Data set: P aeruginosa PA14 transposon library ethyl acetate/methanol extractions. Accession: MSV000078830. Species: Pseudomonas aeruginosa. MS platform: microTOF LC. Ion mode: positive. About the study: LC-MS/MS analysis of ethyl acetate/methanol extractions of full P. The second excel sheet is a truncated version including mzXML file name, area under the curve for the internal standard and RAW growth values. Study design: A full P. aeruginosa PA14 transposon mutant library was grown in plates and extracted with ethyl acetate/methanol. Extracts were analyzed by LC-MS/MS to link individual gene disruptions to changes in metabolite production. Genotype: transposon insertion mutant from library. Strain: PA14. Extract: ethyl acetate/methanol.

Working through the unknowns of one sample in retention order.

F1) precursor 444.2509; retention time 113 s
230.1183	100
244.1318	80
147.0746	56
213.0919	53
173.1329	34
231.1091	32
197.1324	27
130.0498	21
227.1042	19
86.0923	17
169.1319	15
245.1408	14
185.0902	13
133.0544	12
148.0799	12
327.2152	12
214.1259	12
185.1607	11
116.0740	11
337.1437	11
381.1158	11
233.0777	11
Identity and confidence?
Best ion formula, uncertain: C19H34N5O7+. A better scan would help confirm this.
Assigned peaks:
  130.0498 = C5H8NO3+
  173.1329 = C13H17+
  197.1324 = C15H17+
  213.0919 = C14H13O2+
  230.1183 = C14H16NO2+
  231.1091 = C8H15N4O4+
  233.0777 = C8H13N2O6+

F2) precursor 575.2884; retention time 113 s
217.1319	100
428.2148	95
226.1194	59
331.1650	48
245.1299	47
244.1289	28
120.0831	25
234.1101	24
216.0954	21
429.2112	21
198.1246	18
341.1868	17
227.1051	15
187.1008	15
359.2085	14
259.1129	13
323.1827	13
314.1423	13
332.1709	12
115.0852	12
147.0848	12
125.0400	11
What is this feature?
Tentatively NC(=O)CCC(NC(=O)C1CCCN1C(=O)C1CCCN1C(=O)C(N)Cc1ccccc1)C(=O)NC(CO)C(=O)O or a related isomer (C27H38N6O8, [M+H]+). Likely class: Polypeptides. A better scan would help confirm this.
Assigned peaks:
  198.1246 = C9H16N3O2+
  226.1194 = C10H16N3O3+
  244.1289 = C10H18N3O4+
Ranked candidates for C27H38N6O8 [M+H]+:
  NC(=O)CCC(NC(=O)C1CCCN1C(=O)C1CCCN1C(=O)C(N)Cc1ccccc1)C(=O)NC(CO)C(=O)O: 0.68
  something else: 0.32

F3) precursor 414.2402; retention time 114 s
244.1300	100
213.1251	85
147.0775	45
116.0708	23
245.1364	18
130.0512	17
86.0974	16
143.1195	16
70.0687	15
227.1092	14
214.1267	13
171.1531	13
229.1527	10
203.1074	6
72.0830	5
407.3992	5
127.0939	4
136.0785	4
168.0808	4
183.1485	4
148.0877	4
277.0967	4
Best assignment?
C18H32N5O6+; most likely C18H31N5O6 as [M+H]+. No structure assigned. A better scan would help confirm this.
Assigned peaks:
  86.0974 = C5H12N+
  116.0708 = C5H10NO2+
  130.0512 = C5H8NO3+
  143.1195 = C7H15N2O+
  147.0775 = C5H11N2O3+
  168.0808 = C12H10N+
  183.1485 = C10H19N2O+
  203.1074 = C13H15O2+
  227.1092 = C15H15O2+
  229.1527 = C11H21N2O3+
  244.1300 = C10H18N3O4+

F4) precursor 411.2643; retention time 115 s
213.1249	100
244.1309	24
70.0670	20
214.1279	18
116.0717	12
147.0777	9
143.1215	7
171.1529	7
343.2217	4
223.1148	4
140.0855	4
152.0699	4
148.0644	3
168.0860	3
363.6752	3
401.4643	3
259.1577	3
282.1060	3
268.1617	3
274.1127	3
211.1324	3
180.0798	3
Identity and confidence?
Tentatively CC(C)C(N)C(=O)NC(C(=O)N1CCCC1C(=O)N1CCCC1C(=O)O)C(C)C or a related isomer (C20H34N4O5, [M+H]+). Likely class: Polypeptides.
Assigned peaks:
  70.0670 = C4H8N+
  116.0717 = C5H10NO2+
  147.0777 = C5H11N2O3+
  244.1309 = C10H18N3O4+
  343.2217 = C17H31N2O5+ loss of C3H4N2
Ranked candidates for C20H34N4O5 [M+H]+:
  CC(C)C(N)C(=O)NC(C(=O)N1CCCC1C(=O)N1CCCC1C(=O)O)C(C)C: 0.66
  something else: 0.34

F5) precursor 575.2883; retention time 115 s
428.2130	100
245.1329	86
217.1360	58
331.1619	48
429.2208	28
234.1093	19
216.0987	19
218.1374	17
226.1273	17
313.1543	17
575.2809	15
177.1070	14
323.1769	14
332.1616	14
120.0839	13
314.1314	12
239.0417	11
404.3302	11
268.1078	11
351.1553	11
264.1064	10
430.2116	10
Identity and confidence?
Tentatively NC(=O)CCC(NC(=O)C1CCCN1C(=O)C1CCCN1C(=O)C(N)Cc1ccccc1)C(=O)NC(CO)C(=O)O or a related isomer (C27H38N6O8, [M+H]+). Likely class: Polypeptides. A better scan would help confirm this.
Assigned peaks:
  216.0987 = C8H14N3O4+
  217.1360 = C13H17N2O+
  234.1093 = C8H16N3O5+
  239.0417 = C8H7N4O5+
  268.1078 = C15H14N3O2+
  575.2809 = precursor
Ranked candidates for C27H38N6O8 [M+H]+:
  NC(=O)CCC(NC(=O)C1CCCN1C(=O)C1CCCN1C(=O)C(N)Cc1ccccc1)C(=O)NC(CO)C(=O)O: 0.68
  something else: 0.32

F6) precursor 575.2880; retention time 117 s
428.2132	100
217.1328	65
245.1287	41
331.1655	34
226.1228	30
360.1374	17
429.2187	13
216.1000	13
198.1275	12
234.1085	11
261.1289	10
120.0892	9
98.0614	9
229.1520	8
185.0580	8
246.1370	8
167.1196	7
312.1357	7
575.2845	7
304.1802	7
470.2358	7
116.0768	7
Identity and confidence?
Tentatively NC(=O)CCC(NC(=O)C1CCCN1C(=O)C1CCCN1C(=O)C(N)Cc1ccccc1)C(=O)NC(CO)C(=O)O or a related isomer (C27H38N6O8, [M+H]+). Likely class: Polypeptides. A better scan would help confirm this.
Assigned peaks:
  98.0614 = C5H8NO+
  167.1196 = C9H15N2O+
  198.1275 = C14H16N+
  217.1328 = C13H17N2O+
  226.1228 = C15H16NO+
  229.1520 = C11H21N2O3+
  234.1085 = C8H16N3O5+
  245.1287 = C14H17N2O2+
  246.1370 = C12H16N5O+
  360.1374 = C14H22N3O8+
  470.2358 = C24H32N5O5+
  575.2845 = precursor
Ranked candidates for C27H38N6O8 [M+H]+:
  NC(=O)CCC(NC(=O)C1CCCN1C(=O)C1CCCN1C(=O)C(N)Cc1ccccc1)C(=O)NC(CO)C(=O)O: 0.64
  something else: 0.36

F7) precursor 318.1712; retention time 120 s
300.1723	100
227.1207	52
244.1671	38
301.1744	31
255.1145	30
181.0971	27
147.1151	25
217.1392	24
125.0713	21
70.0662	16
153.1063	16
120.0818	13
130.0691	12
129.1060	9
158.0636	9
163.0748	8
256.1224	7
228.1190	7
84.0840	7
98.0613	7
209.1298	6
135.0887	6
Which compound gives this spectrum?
Best ion formula, uncertain: C18H24NO4+. A better scan would help confirm this. Much of the strong signal is not assigned to this ion.

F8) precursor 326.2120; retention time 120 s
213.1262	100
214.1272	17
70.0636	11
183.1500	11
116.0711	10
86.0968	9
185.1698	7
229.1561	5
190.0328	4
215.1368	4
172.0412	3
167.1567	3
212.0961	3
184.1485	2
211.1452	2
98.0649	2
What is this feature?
Best ion formula, uncertain: C16H28N3O4+. A better scan would help confirm this.
Assigned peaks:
  70.0636 = C4H8N+
  86.0968 = C5H12N+
  116.0711 = C5H10NO2+
  183.1500 = C10H19N2O+
  213.1262 = C15H17O+
  229.1561 = C11H21N2O3+ loss of C5H7NO
Ranked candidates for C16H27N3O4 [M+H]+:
  Leu-Pro-Pro, CC(C)CC(N)C(=O)N1CCCC1C(=O)N1CCCC1C(=O)O: 0.23
  Ile-Pro-Pro, CCC(C)C(N)C(=O)N1CCCC1C(=O)N1CCCC1C(=O)O: 0.23
  something else: 0.54

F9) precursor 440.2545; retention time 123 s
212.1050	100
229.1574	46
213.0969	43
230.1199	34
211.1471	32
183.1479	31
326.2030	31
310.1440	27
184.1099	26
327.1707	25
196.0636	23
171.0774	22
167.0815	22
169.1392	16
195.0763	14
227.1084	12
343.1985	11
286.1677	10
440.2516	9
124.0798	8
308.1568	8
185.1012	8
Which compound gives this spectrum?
C20H34N5O6+; most likely C20H33N5O6 as [M+H]+. No structure assigned. A better scan would help confirm this.
Assigned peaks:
  167.0815 = C8H11N2O2+
  171.0774 = C7H11N2O3+
  185.1012 = C7H13N4O2+
  195.0763 = C9H11N2O3+
  211.1471 = C16H19+
  213.0969 = C8H13N4O3+
  227.1084 = C15H15O2+
  229.1574 = C16H21O+
  230.1199 = C14H16NO2+
  326.2030 = C11H28N5O6+
  327.1707 = C19H23N2O3+
  343.1985 = C15H27N4O5+ loss of C5H7NO
  440.2516 = precursor
Ranked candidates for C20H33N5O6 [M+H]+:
  CCC(C)C(N)C(=O)N1CCCC1C(=O)NC(CC(N)=O)C(=O)N1CCCC1C(=O)O (in silico): 0.05
  CC(C)CC(N)C(=O)N1CCCC1C(=O)NC(CC(N)=O)C(=O)N1CCCC1C(=O)O (in silico): 0.05
  something else: 0.90

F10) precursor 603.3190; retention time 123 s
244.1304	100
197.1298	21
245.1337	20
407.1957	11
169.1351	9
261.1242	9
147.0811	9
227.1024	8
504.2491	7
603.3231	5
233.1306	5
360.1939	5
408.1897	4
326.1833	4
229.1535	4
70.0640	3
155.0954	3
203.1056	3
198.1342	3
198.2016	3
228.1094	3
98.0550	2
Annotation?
Likely CC(C)C(N)C(=O)N1CCCC1C(=O)NC(Cc1ccc(O)cc1)C(=O)N1CCCC1C(=O)NC(CCC(N)=O)C(=O)O or a close isomer (C29H42N6O8, [M+H]+). Likely class: Polypeptides.
Assigned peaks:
  147.0811 = C10H11O+
  169.1351 = C9H17N2O+
  197.1298 = C10H17N2O2+
  504.2491 = C24H34N5O7+ loss of C5H9NO
Ranked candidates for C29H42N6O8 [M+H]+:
  CC(C)C(N)C(=O)N1CCCC1C(=O)NC(Cc1ccc(O)cc1)C(=O)N1CCCC1C(=O)NC(CCC(N)=O)C(=O)O: 0.76
  something else: 0.24

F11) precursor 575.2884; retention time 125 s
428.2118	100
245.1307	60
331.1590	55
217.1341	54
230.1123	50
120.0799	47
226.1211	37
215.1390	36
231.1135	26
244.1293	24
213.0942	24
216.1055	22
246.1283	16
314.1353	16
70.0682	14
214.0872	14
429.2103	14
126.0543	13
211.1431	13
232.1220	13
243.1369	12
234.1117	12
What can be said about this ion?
Likely NC(=O)CCC(NC(=O)C1CCCN1C(=O)C1CCCN1C(=O)C(N)Cc1ccccc1)C(=O)NC(CO)C(=O)O or a close isomer (C27H38N6O8, [M+H]+). Likely class: Polypeptides. A better scan would help confirm this.
Assigned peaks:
  120.0799 = C8H10N+
  126.0543 = C6H8NO2+
  211.1431 = C11H19N2O2+
  214.0872 = C13H12NO2+
  215.1390 = C10H19N2O3+
  217.1341 = C13H17N2O+
  230.1123 = C9H16N3O4+
  231.1135 = C13H15N2O2+
  234.1117 = C13H16NO3+
  244.1293 = C10H18N3O4+
  246.1283 = C18H16N+
Ranked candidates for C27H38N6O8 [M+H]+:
  NC(=O)CCC(NC(=O)C1CCCN1C(=O)C1CCCN1C(=O)C(N)Cc1ccccc1)C(=O)NC(CO)C(=O)O: 0.70
  something else: 0.30

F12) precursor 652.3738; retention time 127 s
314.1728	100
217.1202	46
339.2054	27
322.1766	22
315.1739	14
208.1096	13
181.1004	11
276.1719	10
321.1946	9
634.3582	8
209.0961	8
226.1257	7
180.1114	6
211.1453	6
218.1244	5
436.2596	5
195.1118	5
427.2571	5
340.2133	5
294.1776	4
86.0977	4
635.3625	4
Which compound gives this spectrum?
C30H50N7O9+; most likely C30H49N7O9 as [M+H]+. No structure assigned.
Assigned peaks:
  181.1004 = C14H13+
  195.1118 = C10H15N2O2+
  209.0961 = C15H13O+
  211.1453 = C11H19N2O2+
  294.1776 = C10H24N5O5+
  634.3582 = C30H48N7O8+ loss of H2O
Ranked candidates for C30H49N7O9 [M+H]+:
  CC(C)CC(NC(=O)C1CCCN1C(=O)C(N)CCC(N)=O)C(=O)N1CCCC1C(=O)N1CCCC1C(=O)NC(C(=O)O)C(C)O (in silico): 0.13
  something else: 0.87

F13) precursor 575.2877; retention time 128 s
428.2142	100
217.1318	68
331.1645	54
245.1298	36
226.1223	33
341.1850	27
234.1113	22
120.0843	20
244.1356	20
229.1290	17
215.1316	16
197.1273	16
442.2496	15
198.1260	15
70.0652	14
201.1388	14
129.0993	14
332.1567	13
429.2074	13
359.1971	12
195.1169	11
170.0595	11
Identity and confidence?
Likely NC(=O)CCC(NC(=O)C1CCCN1C(=O)C1CCCN1C(=O)C(N)Cc1ccccc1)C(=O)NC(CO)C(=O)O or a close isomer (C27H38N6O8, [M+H]+). Likely class: Polypeptides. A better scan would help confirm this.
Assigned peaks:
  70.0652 = C4H8N+
  170.0595 = C11H8NO+
  195.1169 = C15H15+
  197.1273 = C10H17N2O2+
  201.1388 = C13H17N2+
  226.1223 = C15H16NO+
  229.1290 = C9H17N4O3+
  234.1113 = C13H16NO3+
  244.1356 = C15H18NO2+
Ranked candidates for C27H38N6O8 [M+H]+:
  NC(=O)CCC(NC(=O)C1CCCN1C(=O)C1CCCN1C(=O)C(N)Cc1ccccc1)C(=O)NC(CO)C(=O)O: 0.71
  something else: 0.29

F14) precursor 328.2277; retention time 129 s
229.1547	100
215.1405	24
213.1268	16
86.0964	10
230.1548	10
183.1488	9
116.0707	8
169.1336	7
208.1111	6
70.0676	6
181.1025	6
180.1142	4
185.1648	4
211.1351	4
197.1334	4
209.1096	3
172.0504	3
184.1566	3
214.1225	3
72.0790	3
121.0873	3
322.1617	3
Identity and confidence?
Tentatively Ile-Pro-Val, CCC(C)C(N)C(=O)N1CCCC1C(=O)NC(C(=O)O)C(C)C or a related isomer (C16H29N3O4, [M+H]+). Likely class: Carboxylic acids and derivatives.
Assigned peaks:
  86.0964 = C5H12N+
  116.0707 = C5H10NO2+
  169.1336 = C9H17N2O+
  181.1025 = C14H13+
  183.1488 = C10H19N2O+
  213.1268 = C15H17O+
  229.1547 = C11H21N2O3+ loss of C5H9NO
  230.1548 = C15H20NO+ loss of CH10N2O3
Ranked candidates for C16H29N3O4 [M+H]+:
  Diprotin B, CC(C)CC(NC(=O)C1CCCN1C(=O)C(N)C(C)C)C(=O)O: 0.30
  CCC(C)C(NC(=O)C1CCCN1C(=O)C(N)C(C)C)C(=O)O: 0.30
  Ile-Pro-Val, CCC(C)C(N)C(=O)N1CCCC1C(=O)NC(C(=O)O)C(C)C: 0.06
  something else: 0.34

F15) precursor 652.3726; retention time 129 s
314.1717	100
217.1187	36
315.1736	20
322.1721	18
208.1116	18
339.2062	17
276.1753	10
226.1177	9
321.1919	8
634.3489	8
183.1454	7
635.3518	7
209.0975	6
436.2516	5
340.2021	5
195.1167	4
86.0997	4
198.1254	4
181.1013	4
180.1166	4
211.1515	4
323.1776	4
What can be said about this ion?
C30H50N7O9+; most likely C30H49N7O9 as [M+H]+. No structure assigned. Likely class: Polypeptides.
Assigned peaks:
  195.1167 = C15H15+
  208.1116 = C15H14N+
  226.1177 = C10H16N3O3+
  322.1721 = C11H24N5O6+
  634.3489 = C30H48N7O8+ loss of H2O
Ranked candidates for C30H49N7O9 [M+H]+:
  CC(C)CC(NC(=O)C1CCCN1C(=O)C(N)CCC(N)=O)C(=O)N1CCCC1C(=O)N1CCCC1C(=O)NC(C(=O)O)C(C)O (in silico): 0.13
  something else: 0.87

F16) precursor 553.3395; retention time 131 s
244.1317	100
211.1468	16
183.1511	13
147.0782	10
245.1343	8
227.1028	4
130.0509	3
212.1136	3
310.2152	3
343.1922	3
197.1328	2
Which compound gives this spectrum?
Tentatively CC(C)CC(N)C(=O)N1CCCC1C(=O)NC(C(=O)N1CCCC1C(=O)NC(CCC(N)=O)C(=O)O)C(C)C or a related isomer (C26H44N6O7, [M+H]+).
Assigned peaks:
  183.1511 = C10H19N2O+
  211.1468 = C16H19+
Ranked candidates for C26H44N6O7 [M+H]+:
  CC(C)CC(N)C(=O)N1CCCC1C(=O)NC(C(=O)N1CCCC1C(=O)NC(CCC(N)=O)C(=O)O)C(C)C: 0.54
  CCC(C)C(N)C(=O)N1CCCC1C(=O)NC(C(=O)N1CCCC1C(=O)NC(CCC(N)=O)C(=O)O)C(C)C (in silico): 0.07
  something else: 0.39

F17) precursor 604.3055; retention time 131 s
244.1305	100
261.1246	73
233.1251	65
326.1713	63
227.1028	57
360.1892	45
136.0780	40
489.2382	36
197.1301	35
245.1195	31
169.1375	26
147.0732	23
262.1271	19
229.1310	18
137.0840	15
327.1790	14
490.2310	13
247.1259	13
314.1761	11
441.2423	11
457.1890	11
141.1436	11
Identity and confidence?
Best ion formula, uncertain: C29H42N5O9+. A better scan would help confirm this.
Assigned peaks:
  197.1301 = C10H17N2O2+
  227.1028 = C10H15N2O4+
  233.1251 = C8H17N4O4+
  247.1259 = C10H19N2O5+
  314.1761 = C19H24NO3+
  489.2382 = C24H33N4O7+
Ranked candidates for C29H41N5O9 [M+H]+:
  beta-casochemotide-1, CC(C)C(NC(=O)C1CCCN1C(=O)C(N)Cc1ccc(O)cc1)C(=O)NC(CCC(=O)O)C(=O)N1CCCC1C(=O)O: 0.29
  something else: 0.71

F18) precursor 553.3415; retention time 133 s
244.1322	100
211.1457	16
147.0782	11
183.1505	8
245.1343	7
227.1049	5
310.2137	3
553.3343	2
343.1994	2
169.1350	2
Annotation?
Tentatively CC(C)CC(N)C(=O)N1CCCC1C(=O)NC(C(=O)N1CCCC1C(=O)NC(CCC(N)=O)C(=O)O)C(C)C or a related isomer (C26H44N6O7, [M+H]+).
Assigned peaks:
  183.1505 = C10H19N2O+
  244.1322 = C15H18NO2+
  553.3343 = precursor
Ranked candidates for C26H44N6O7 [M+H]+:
  CC(C)CC(N)C(=O)N1CCCC1C(=O)NC(C(=O)N1CCCC1C(=O)NC(CCC(N)=O)C(=O)O)C(C)C: 0.54
  CCC(C)C(N)C(=O)N1CCCC1C(=O)NC(C(=O)N1CCCC1C(=O)NC(CCC(N)=O)C(=O)O)C(C)C (in silico): 0.07
  something else: 0.39

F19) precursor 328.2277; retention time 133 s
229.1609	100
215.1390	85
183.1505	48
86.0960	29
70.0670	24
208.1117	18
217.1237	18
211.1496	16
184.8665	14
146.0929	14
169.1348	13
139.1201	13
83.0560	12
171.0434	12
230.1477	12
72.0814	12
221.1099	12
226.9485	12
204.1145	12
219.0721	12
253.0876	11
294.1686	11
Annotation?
Best ion formula, uncertain: C16H30N3O4+. A better scan would help confirm this.
Assigned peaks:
  70.0670 = C4H8N+
  72.0814 = C4H10N+
  86.0960 = C5H12N+
  146.0929 = C5H12N3O2+
  169.1348 = C9H17N2O+
  171.0434 = C11H7O2+
  183.1505 = C10H19N2O+
  215.1390 = C10H19N2O3+
  217.1237 = C14H17O2+
  230.1477 = C10H20N3O3+ loss of C6H10O
Ranked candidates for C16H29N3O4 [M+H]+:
  Ile-Pro-Val, CCC(C)C(N)C(=O)N1CCCC1C(=O)NC(C(=O)O)C(C)C: 0.15
  CCC(C)C(NC(=O)C1CCCN1C(=O)C(N)C(C)C)C(=O)O: 0.06
  Leu-Pro-Val, CC(C)CC(N)C(=O)N1CCCC1C(=O)NC(C(=O)O)C(C)C: 0.04
  something else: 0.75

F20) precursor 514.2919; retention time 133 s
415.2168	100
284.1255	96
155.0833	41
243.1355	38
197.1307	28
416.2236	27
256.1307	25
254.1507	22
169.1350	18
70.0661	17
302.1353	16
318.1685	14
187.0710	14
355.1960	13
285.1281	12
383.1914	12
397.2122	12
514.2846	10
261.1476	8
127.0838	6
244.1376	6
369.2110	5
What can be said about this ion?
C23H40N5O8+; most likely C23H39N5O8 as [M+H]+. No structure assigned. A better scan would help confirm this.
Assigned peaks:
  70.0661 = C4H8N+
  155.0833 = C7H11N2O2+
  169.1350 = C9H17N2O+
  187.0710 = C7H11N2O4+
  254.1507 = C12H20N3O3+
  261.1476 = C16H21O3+
  284.1255 = C12H18N3O5+
  302.1353 = C12H20N3O6+
  355.1960 = C16H27N4O5+
  369.2110 = C17H29N4O5+
  383.1914 = C17H27N4O6+
  415.2168 = C18H31N4O7+ loss of C5H9NO
  416.2236 = C20H34NO8+ loss of C3H6N4
  514.2846 = precursor

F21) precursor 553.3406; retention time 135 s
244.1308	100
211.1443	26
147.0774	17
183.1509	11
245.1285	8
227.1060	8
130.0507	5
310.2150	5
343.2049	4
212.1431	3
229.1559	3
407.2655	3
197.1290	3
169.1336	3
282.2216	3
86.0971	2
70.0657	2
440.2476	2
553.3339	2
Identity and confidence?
Tentatively CC(C)CC(N)C(=O)N1CCCC1C(=O)NC(C(=O)N1CCCC1C(=O)NC(CCC(N)=O)C(=O)O)C(C)C or a related isomer (C26H44N6O7, [M+H]+).
Assigned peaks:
  130.0507 = C5H8NO3+
  147.0774 = C5H11N2O3+
  183.1509 = C10H19N2O+
  211.1443 = C11H19N2O2+
  245.1285 = C14H17N2O2+
  553.3339 = precursor
Ranked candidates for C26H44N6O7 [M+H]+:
  CC(C)CC(N)C(=O)N1CCCC1C(=O)NC(C(=O)N1CCCC1C(=O)NC(CCC(N)=O)C(=O)O)C(C)C: 0.54
  CCC(C)C(N)C(=O)N1CCCC1C(=O)NC(C(=O)N1CCCC1C(=O)NC(CCC(N)=O)C(=O)O)C(C)C (in silico): 0.07
  something else: 0.39

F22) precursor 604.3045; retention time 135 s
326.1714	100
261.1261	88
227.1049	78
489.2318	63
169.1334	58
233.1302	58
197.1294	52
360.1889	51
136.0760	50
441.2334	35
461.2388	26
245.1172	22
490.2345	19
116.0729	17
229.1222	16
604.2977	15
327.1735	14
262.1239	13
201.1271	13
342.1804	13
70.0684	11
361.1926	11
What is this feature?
C29H42N5O9+; most likely C29H41N5O9 as [M+H]+. No structure assigned. A better scan would help confirm this.
Assigned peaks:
  136.0760 = C8H10NO+
  169.1334 = C9H17N2O+
  197.1294 = C10H17N2O2+
  201.1271 = C14H17O+
  229.1222 = C15H17O2+
  245.1172 = C15H17O3+
  262.1239 = C18H16NO+
  489.2318 = C24H33N4O7+
  604.2977 = precursor
Ranked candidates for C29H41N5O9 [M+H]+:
  beta-casochemotide-1, CC(C)C(NC(=O)C1CCCN1C(=O)C(N)Cc1ccc(O)cc1)C(=O)NC(CCC(=O)O)C(=O)N1CCCC1C(=O)O: 0.43
  something else: 0.57
